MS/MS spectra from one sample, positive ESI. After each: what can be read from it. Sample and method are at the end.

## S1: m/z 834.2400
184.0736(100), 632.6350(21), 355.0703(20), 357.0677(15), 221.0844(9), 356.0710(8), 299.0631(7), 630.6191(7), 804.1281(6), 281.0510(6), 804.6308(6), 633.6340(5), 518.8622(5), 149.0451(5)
Reads as siloxane background ion. A better scan would help confirm this. (p = 0.93). It comes off at 1428 s.

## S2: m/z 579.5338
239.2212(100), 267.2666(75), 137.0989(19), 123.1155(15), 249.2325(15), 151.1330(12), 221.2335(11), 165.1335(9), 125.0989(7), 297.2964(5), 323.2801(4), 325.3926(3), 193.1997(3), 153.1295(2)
Composition C37H71O4+; not identified further. A better scan would help confirm this. It comes off at 1458 s.

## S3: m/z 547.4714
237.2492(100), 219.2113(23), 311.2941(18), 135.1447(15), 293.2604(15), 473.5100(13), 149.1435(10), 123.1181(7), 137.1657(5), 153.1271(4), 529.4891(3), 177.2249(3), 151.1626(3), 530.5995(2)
Tentative composition C35H63O4+. Some main peaks are unassigned, so the spectrum may be mixed. It comes off at 1448 s.

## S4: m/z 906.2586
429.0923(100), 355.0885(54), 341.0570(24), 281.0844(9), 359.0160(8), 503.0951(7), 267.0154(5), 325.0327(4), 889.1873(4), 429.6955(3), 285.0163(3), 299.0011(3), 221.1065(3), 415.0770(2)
Reads as siloxane background ion. (p = 0.95). It comes off at 1454 s.

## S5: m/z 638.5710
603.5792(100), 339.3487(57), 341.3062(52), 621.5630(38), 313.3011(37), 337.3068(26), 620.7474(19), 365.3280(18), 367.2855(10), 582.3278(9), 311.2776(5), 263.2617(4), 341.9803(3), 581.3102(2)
Tentative composition C39H76NO5+. It comes off at 1424 s.

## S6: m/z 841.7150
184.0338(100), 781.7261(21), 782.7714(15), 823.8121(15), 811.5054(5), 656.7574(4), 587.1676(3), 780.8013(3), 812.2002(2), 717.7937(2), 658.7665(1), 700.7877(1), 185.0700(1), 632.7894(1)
Tentative composition C49H98N2O6P+. A better scan would help confirm this. Some main peaks are unassigned, so the spectrum may be mixed. It comes off at 1442 s.

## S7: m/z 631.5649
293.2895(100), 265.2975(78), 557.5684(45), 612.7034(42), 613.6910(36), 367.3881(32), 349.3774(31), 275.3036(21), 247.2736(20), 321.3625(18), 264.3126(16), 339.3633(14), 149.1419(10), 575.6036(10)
Tentative composition C41H75O4+. Some main peaks are unassigned, so the spectrum may be mixed. It comes off at 1465 s.

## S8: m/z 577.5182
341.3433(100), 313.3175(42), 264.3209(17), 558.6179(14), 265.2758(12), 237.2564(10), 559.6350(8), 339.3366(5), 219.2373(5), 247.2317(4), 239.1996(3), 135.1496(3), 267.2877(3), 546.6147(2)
Tentative composition C37H69O4+. It comes off at 1418 s.

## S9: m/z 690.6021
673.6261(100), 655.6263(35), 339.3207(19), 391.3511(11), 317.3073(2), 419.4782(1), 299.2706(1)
Tentative composition C43H80NO5+. Some main peaks are unassigned, so the spectrum may be mixed. It comes off at 1439 s.

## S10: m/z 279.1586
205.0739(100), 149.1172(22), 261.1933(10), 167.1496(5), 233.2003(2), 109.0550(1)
Composition C16H23O4+; not identified further. A better scan would help confirm this. Some main peaks are unassigned, so the spectrum may be mixed. It comes off at 1426 s.

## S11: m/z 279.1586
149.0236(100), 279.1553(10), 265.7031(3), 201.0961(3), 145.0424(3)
Likely formula C16H22O4 ([M+H]+, ion C16H23O4+). Likely class: Benzene and substituted derivatives. (p = 0.77). It comes off at 1466 s.
Peaks: 149.0236 = C8H5O3+
Possible structures for C16H22O4 [M+H]+ (probability): 0.27 Dibutyl phthalate, CCCCOC(=O)c1ccccc1C(=O)OCCCC | 0.07 Diisobutyl phthalate, CC(C)COC(=O)c1ccccc1C(=O)OCC(C)C | 0.07 Octyl hydrogen phthalate, CCCCCCCCOC(=O)c1ccccc1C(=O)O | 0.59 something else

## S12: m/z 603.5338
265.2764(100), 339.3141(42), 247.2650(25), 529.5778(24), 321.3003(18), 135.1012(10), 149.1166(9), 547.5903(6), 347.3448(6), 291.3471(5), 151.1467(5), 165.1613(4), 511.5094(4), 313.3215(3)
Tentative composition C39H71O4+. Some main peaks are unassigned, so the spectrum may be mixed. It comes off at 1412 s.

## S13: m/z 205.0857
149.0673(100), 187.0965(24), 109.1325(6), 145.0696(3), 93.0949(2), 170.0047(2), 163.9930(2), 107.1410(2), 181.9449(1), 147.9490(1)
Composition C12H13O3+; not identified further. A better scan would help confirm this. Some main peaks are unassigned, so the spectrum may be mixed. It comes off at 1451 s.

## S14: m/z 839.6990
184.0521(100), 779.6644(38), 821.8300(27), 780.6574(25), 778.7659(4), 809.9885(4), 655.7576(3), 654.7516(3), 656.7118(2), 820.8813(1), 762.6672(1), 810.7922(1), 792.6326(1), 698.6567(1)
Likely formula C49H95N2O6P ([M+H]+, ion C49H96N2O6P+). A better scan would help confirm this. (p = 0.83). It comes off at 1415 s.

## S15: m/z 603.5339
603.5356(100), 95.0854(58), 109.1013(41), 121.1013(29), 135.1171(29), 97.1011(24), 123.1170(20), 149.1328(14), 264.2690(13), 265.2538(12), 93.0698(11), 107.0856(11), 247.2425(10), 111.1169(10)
Likely formula C39H72O5 ([M+H-H2O]+, ion C39H71O4+). Likely class: Glycerolipids. (p = 0.86). It comes off at 1422 s.
Peaks: 603.5356 = C39H71O4+ (precursor) | 265.2538 = C18H33O+ | 247.2425 = C18H31+ | 149.1328 = C11H17+ | 135.1171 = C10H15+ | 123.1170 = C9H15+ | 121.1013 = C9H13+ | 111.1169 = C8H15+ | 109.1013 = C8H13+ | 107.0856 = C8H11+ | 97.1011 = C7H13+ | 95.0854 = C7H11+ | 93.0698 = C7H9+

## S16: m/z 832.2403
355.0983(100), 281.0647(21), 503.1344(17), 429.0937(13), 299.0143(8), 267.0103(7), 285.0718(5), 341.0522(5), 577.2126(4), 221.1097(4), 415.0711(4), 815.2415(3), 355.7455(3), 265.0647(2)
Reads as siloxane background ion. A better scan would help confirm this. (p = 0.93). It comes off at 1419 s.

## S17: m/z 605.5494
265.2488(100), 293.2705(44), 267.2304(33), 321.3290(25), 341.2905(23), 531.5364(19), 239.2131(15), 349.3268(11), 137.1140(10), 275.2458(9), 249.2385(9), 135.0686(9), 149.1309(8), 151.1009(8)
Tentative composition C39H73O4+. It comes off at 1460 s.

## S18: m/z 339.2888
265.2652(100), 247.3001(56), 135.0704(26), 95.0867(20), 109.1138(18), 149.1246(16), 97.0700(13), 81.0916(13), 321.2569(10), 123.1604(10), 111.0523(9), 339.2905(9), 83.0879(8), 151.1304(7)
Composition C21H39O3+; not identified further. A better scan would help confirm this. Some main peaks are unassigned, so the spectrum may be mixed. It comes off at 1419 s.

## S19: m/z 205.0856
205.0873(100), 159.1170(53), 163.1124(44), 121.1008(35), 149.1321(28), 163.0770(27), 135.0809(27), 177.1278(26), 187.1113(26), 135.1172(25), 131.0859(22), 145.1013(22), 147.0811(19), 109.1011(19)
Tentative composition C12H13O3+. A better scan would help confirm this. It comes off at 1441 s.

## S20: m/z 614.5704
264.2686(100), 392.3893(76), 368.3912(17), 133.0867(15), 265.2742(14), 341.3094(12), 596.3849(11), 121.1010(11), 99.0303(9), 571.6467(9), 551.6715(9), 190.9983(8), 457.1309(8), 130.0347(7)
Tentative composition C37H76NO5+. A better scan would help confirm this. It comes off at 1461 s.

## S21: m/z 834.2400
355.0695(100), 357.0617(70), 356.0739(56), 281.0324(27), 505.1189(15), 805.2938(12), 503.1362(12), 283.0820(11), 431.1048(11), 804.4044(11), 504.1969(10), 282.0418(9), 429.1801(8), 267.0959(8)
Reads as siloxane background ion. A better scan would help confirm this. (p = 0.93). It comes off at 1419 s.

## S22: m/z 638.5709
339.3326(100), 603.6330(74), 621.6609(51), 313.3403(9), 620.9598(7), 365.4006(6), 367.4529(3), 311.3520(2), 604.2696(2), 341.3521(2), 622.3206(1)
Composition C39H76NO5+; not identified further. A better scan would help confirm this. Some main peaks are unassigned, so the spectrum may be mixed. It comes off at 1414 s.

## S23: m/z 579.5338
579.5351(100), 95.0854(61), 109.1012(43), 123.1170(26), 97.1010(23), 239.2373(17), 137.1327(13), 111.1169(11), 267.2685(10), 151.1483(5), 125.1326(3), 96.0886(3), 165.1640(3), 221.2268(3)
Tentative composition C37H71O4+. It comes off at 1458 s.
Peaks: 579.5351 = C37H71O4+ (precursor) | 267.2685 = C18H35O+ | 239.2373 = C16H31O+ | 221.2268 = C16H29+ | 165.1640 = C12H21+ | 151.1483 = C11H19+ | 137.1327 = C10H17+ | 125.1326 = C9H17+ | 123.1170 = C9H15+ | 111.1169 = C8H15+ | 109.1012 = C8H13+ | 97.1010 = C7H13+ | 95.0854 = C7H11+

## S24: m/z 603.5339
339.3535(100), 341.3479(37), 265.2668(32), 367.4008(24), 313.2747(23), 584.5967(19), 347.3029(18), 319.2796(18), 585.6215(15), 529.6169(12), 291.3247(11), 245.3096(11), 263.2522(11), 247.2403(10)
Composition C39H71O4+; not identified further. A better scan would help confirm this. Some main peaks are unassigned, so the spectrum may be mixed. It comes off at 1422 s.

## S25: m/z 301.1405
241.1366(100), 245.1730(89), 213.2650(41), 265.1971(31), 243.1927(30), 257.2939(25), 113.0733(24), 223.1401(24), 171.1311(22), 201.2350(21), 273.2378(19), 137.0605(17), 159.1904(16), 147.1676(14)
Composition C16H22NaO4+; not identified further. This ion alone may not settle the call. Some main peaks are unassigned, so the spectrum may be mixed. It comes off at 1451 s.

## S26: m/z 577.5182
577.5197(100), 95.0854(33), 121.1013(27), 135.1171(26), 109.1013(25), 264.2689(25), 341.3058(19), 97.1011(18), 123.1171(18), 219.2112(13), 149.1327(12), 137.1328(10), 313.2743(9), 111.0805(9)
Likely formula C37H70O5 ([M+H-H2O]+, ion C37H69O4+). Likely class: Glycerolipids. (p = 0.91). It comes off at 1417 s.
Peaks: 577.5197 = C37H69O4+ (precursor) | 341.3058 = C21H41O3+ | 313.2743 = C19H37O3+ | 219.2112 = C16H27+ | 149.1327 = C11H17+ | 137.1328 = C10H17+ | 135.1171 = C10H15+ | 123.1171 = C9H15+ | 121.1013 = C9H13+ | 111.0805 = C7H11O+ | 109.1013 = C8H13+ | 97.1011 = C7H13+ | 95.0854 = C7H11+

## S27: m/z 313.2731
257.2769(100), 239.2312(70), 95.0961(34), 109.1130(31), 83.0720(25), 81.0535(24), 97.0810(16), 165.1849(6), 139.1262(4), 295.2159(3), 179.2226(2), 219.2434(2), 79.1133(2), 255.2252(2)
Tentative composition C19H37O3+. A better scan would help confirm this. Some main peaks are unassigned, so the spectrum may be mixed. It comes off at 1411 s.

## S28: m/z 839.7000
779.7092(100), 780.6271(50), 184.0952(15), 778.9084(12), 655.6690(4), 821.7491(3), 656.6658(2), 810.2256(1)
Tentative composition C49H96N2O6P+. A better scan would help confirm this. It comes off at 1426 s.

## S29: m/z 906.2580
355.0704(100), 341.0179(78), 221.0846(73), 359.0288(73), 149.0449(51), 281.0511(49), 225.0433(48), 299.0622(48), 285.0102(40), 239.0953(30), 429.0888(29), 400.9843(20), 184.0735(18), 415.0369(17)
Small ions: 149.0449 C5H9O5+. It comes off at 1462 s.

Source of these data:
Organism or sample type: Homo sapiens
Instrument: LTQ Orbitrap Velos
Study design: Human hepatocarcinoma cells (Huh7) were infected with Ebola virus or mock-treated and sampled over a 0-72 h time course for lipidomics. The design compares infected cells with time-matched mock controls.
Sample metadata: material: hepatocarcinoma cell line cells; treatment: Ebola virus infection; method: lipidomics LC-MS/MS positive mode, LTQ Orbitrap Velos; time: 72 h; extract: chloroform/methanol lipid phase (MPLEx)
Study: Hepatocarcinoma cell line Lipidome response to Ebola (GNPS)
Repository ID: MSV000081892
